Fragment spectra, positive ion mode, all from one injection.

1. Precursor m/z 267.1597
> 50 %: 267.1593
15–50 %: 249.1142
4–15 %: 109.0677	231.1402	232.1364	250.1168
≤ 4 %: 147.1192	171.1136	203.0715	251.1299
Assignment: Best ion formula, uncertain: C15H23O4+. This scan alone may not settle the call. It comes off at 175 s.

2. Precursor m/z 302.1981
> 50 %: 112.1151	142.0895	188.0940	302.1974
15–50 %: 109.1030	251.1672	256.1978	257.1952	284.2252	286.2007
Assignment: Best ion formula, uncertain: C15H28NO5+. Some main peaks are unassigned, so the spectrum may be mixed. It comes off at 176 s.

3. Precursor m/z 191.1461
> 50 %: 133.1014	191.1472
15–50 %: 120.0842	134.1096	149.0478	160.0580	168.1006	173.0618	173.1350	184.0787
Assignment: Neutral losses: H2O to 173.1350. It comes off at 182 s.

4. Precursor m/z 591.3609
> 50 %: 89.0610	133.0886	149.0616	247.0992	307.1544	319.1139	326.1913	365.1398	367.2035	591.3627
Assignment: Best ion formula, uncertain: C26H55O14+. This scan alone may not settle the call. It comes off at 179 s.

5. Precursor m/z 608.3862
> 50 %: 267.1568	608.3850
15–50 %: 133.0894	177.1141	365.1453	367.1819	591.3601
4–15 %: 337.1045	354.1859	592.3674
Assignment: Best ion formula, uncertain: C26H58NO14+. This scan alone may not settle the call. It comes off at 176 s.

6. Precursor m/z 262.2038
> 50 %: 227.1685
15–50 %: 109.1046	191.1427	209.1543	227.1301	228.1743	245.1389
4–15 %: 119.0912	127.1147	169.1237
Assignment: Best ion formula, uncertain: C13H28NO4+. It comes off at 174 s.
Fragment ions: 169.1237 C10H17O2+ loss of C3H11NO2; 191.1427 C13H19O+ loss of H9NO3; 209.1543 C13H21O2+ loss of 2 H2O + NH3; 227.1685 C13H23O3+ loss of H2O + NH3

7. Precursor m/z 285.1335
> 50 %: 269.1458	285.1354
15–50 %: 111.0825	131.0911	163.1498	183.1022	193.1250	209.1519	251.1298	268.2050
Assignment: The ion is C12H22NaO6+. Another ion of the same compound would help confirm this. It comes off at 181 s.

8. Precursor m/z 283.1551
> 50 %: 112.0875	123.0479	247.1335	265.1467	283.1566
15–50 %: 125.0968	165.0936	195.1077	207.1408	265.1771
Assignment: Best ion formula, uncertain: C15H23O5+. It comes off at 167 s.

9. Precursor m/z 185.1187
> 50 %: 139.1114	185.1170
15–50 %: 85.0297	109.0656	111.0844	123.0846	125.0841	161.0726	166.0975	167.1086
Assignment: The ion is C10H17O3+. It comes off at 174 s.

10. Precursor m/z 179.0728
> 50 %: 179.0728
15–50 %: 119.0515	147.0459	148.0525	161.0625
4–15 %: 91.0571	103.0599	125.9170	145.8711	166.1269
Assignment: Likely formula C10H10O3 ([M+H]+, ion C10H11O3+). It comes off at 178 s.

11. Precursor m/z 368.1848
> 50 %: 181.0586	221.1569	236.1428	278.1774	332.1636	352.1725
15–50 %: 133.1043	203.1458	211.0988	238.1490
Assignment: Likely formula C17H25N3O6 ([M+H]+, ion C17H26N3O6+). This scan alone may not settle the call. It comes off at 170 s.
Fragment ions: 203.1458 C14H19O+; 211.0988 C11H15O4+; 221.1569 C14H21O2+; 278.1774 C16H24NO3+ loss of CH2N2O3; 332.1636 C17H22N3O4+ loss of 2 H2O
Ranked candidates for C17H25N3O6 [M+H]+: 0.11 CCCCCC(O)c1cnc2ccn(C3OC(CO)C(O)C3O)c(=O)n12 (in silico); 0.89 none of these

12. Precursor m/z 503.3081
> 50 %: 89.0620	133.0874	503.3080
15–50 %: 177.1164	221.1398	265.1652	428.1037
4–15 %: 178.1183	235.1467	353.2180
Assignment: [M+H]+ of C22H46O12, probably undecaethylene glycol, OCCOCCOCCOCCOCCOCCOCCOCCOCCOCCOCCO. It comes off at 166 s.

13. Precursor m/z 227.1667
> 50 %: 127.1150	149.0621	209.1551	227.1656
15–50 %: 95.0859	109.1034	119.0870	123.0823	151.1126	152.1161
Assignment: Best ion formula, uncertain: C13H23O3+. Some main peaks are unassigned, so the spectrum may be mixed. It comes off at 175 s.

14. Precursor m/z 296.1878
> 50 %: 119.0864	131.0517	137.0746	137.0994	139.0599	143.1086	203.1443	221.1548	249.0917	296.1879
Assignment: Best ion formula, uncertain: C16H26NO4+. Some main peaks are unassigned, so the spectrum may be mixed. It comes off at 173 s.

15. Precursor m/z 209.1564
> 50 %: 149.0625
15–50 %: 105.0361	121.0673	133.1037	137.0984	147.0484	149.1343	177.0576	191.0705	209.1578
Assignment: The ion is C13H21O2+. It comes off at 180 s.

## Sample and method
Source: Homo sapiens
Mass spectrometer: maXis
Preparation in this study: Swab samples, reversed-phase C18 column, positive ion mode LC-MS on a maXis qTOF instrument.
Method: C18 column, positive mode, maXis
Material: swab, ear
Dataset: Surferbiome Morocco
Keywords: surferbiome, americangut
